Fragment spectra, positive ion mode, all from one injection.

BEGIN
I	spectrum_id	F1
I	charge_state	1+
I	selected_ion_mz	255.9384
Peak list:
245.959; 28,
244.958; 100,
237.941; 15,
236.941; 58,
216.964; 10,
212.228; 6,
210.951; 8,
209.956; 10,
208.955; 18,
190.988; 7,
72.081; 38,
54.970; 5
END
Reads as inorganic or metal-containing ion. Confidence 0.65. RT = 15 s

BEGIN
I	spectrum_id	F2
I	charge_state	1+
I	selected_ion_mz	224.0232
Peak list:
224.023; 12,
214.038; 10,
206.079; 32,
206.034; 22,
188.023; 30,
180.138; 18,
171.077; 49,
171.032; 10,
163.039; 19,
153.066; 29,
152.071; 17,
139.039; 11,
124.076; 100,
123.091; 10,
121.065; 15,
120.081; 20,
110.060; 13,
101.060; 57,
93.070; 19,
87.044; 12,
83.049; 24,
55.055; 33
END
Fragments with one fitting formula: 101.060 C5H9O2+, 87.044 C4H7O2+, 83.049 C5H7O+, 55.055 C4H7+. RT = 40 s

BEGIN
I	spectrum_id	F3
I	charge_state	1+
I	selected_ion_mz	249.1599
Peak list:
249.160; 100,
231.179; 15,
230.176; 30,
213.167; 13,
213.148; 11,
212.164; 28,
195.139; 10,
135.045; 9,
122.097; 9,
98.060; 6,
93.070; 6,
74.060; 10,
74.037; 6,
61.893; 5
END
Fragments with one fitting formula: 122.097 C8H12N+, 98.060 C5H8NO+, 93.070 C7H9+, 74.060 C3H8NO+. RT = 128 s

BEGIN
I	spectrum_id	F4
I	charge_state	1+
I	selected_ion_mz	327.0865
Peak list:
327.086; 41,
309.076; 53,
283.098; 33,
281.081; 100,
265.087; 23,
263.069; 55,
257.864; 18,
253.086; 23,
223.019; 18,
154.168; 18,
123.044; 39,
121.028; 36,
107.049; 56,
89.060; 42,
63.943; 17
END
C18H15O6+; most likely C18H14O6 as [M+H]+. No structure assigned. Confidence 0.73. RT = 131 s.
Ranked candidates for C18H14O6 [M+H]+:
O=C1OC(c2ccc(O)cc2)C(C(=O)O)C1=Cc1ccc(O)cc1 (0.06)
O=C1OC(c2ccc(O)cc2)C2C(=O)OC(c3ccc(O)cc3)C12 (0.06)
something else (0.88)
Annotated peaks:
107.049: C7H7O+
121.028: C7H5O2+
123.044: C7H7O2+
253.086: C16H13O3+ (loss of C2H2O3)
265.087: C17H13O3+ (loss of CH2O3)
281.081: C17H13O4+ (loss of CH2O2)
283.098: C17H15O4+ (loss of CO2)
309.076: C18H13O5+ (loss of H2O)
327.086: C18H15O6+ precursor

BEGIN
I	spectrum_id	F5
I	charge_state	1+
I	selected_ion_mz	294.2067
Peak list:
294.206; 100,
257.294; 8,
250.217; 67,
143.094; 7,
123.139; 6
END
C17H28NO3+; most likely C17H27NO3 as [M+H]+. No structure assigned. Confidence 0.74. RT = 134 s.
Annotated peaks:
250.217: C16H28NO+ (loss of CO2)
294.206: C17H28NO3+ precursor

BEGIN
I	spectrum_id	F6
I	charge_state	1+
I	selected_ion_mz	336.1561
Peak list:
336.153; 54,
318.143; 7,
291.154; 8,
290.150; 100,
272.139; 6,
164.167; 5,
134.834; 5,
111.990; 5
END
Candidate ion formulas, none certain: C16H22N3O5+ (score 0.62, explains 59%). Top candidate: [M+H]+ of C16H21N3O5. If C16H22N3O5+: peaks explained: 290.150 C15H20N3O3+, 272.139 C15H18N3O2+. Neutral losses: CH2O2 to 290.150. RT = 140 s

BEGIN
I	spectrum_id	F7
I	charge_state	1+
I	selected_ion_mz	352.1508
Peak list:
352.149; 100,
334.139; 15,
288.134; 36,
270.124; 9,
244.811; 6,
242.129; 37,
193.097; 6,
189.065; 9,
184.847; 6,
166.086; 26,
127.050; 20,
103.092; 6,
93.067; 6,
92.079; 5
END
C16H22N3O6+; most likely C16H21N3O6 as [M+H]+. No structure assigned. This scan alone may not settle the call. Confidence 0.72. RT = 145 s.
Annotated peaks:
127.050: C5H7N2O2+
166.086: C9H12NO2+
189.065: C10H9N2O2+
193.097: C10H13N2O2+
242.129: C14H16N3O+
270.124: C15H16N3O2+ (loss of CH6O4)
288.134: C15H18N3O3+ (loss of CH2O2 + H2O)
352.149: C16H22N3O6+ precursor

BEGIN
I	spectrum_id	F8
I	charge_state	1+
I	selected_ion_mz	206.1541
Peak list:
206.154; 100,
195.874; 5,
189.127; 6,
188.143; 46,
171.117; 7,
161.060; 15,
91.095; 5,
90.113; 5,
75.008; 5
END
C13H20NO+; most likely C13H19NO as [M+H]+. No structure assigned. Confidence 0.83. RT = 148 s.
Annotated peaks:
171.117: C13H15+ (loss of H2O + NH3)
188.143: C13H18N+ (loss of H2O)
189.127: C13H17O+ (loss of NH3)
206.154: C13H20NO+ precursor

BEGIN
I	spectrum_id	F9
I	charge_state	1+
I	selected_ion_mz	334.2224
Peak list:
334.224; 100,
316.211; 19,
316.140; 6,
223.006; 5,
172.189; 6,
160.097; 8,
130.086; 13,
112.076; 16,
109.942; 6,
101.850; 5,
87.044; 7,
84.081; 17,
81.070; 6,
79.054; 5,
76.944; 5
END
Ion formula probably C16H32NO6+. Confidence 0.79. RT = 151 s.
Annotated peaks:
79.054: C6H7+
81.070: C6H9+
84.081: C5H10N+
87.044: C4H7O2+
112.076: C6H10NO+
130.086: C6H12NO2+
160.097: C7H14NO3+
334.224: C16H32NO6+ precursor

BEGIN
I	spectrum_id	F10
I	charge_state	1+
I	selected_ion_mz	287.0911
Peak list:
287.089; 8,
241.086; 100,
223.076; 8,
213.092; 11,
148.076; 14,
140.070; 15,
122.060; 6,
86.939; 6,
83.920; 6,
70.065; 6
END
Candidate ion formulas, none certain: C16H15O5+ (score 0.93, explains 40%). Top candidate: [M+H]+ of C16H14O5. If C16H15O5+: fragment formulas: 241.086 C15H13O3+, 223.076 C15H11O2+, 213.092 C14H13O2+. Neutral losses: CH2O2 to 241.086, C2H2O3 to 213.092. RT = 156 s

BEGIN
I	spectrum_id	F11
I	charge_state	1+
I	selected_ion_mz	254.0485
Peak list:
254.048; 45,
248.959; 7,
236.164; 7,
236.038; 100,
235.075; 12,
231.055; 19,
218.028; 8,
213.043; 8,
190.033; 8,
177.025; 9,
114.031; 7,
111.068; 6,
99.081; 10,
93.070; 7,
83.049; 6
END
Candidate ion formulas, none certain: C11H12NO4S+ (score 0.79, explains 61%). Top candidate: [M+H]+ of C11H11NO4S. If C11H12NO4S+: main product ions: 236.038 C11H10NO3S+, 218.028 C11H8NO2S+, 190.033 C10H8NOS+, 93.070 C7H9+, 83.049 C5H7O+. Neutral losses: H2O to 236.038. RT = 157 s

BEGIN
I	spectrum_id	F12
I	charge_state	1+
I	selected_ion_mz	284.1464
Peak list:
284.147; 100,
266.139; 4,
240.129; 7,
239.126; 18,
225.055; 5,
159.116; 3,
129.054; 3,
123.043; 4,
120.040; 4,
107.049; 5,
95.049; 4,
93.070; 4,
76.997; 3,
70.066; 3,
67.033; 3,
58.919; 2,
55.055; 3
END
Neutral losses: CH3NO to 239.126. Fragments with one fitting formula: 93.070 C7H9+, 55.055 C4H7+. RT = 160 s

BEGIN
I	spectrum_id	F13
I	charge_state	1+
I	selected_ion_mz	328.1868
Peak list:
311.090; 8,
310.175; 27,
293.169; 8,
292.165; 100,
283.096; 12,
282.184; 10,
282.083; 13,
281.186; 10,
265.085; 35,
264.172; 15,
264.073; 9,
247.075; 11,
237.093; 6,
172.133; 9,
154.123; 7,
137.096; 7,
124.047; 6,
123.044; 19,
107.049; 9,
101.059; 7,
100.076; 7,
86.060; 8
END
Neutral losses: H2O to 310.175, 2 H2O to 292.165. Fragments with one fitting formula: 154.123 C9H16NO+, 137.096 C9H13O+, 123.044 C7H7O2+, 107.049 C7H7O+, 101.059 C5H9O2+, 100.076 C5H10NO+, 86.060 C4H8NO+. RT = 165 s

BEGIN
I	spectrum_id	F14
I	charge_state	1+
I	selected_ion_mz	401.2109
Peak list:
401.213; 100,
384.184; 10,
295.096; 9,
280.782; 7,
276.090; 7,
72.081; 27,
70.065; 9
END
Neutral losses: NH3 to 384.184. Fragments with one fitting formula: 72.081 C4H10N+, 70.065 C4H8N+. Commonly read as 70.065 (proline immonium), though other structures fit. RT = 166 s

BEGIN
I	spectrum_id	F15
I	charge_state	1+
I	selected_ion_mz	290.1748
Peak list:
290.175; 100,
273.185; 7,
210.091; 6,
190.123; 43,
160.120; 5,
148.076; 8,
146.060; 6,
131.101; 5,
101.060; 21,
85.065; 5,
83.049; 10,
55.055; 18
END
Ion formula probably C17H24NO3+. Confidence 0.86. RT = 176 s.
Annotated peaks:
55.055: C4H7+
83.049: C5H7O+
85.065: C5H9O+
101.060: C5H9O2+
146.060: C9H8NO+
148.076: C9H10NO+
190.123: C12H16NO+
210.091: C14H12NO+ (loss of C3H12O2)
290.175: C17H24NO3+ precursor

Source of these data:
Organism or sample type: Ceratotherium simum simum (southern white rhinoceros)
Instrument: Q Exactive
Study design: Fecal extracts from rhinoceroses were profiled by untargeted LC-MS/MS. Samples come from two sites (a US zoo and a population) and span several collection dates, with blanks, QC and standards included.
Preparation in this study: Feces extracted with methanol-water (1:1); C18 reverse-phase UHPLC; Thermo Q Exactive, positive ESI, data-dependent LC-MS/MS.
Sample: sex: female; material: feces; method: C18 reverse phase, positive ESI, Q Exactive; latitude and longitude as deposited: 32.88 N, 117.23 W; health: healthy; setting: zoo; extract: methanol-water (1:1)
Title: SD Zoo - Rhino fecal samples 2019
